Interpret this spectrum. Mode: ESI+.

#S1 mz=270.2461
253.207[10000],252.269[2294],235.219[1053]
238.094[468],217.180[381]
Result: Composition C16H32NO2+; not identified further. This scan alone may not settle the call. Much of the strong signal is not assigned to this ion. RT = 9.4 min

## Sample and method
Organism: Mus musculus
Instrument: LTQ Orbitrap Velos
Preparation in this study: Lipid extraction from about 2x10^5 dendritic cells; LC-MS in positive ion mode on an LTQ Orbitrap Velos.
Study design: Lipidomics of mouse dendritic cells infected with wild-type West Nile virus (NY strain), compared with mock-inoculated and untreated cells. Cells were sampled over a time course from 0 to 24 hours with two biological replicates per condition.
Method: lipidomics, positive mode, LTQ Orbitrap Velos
Treatment: West Nile virus wild type (WNV-NY)
Material: dendritic cells
Time: 12 h
Data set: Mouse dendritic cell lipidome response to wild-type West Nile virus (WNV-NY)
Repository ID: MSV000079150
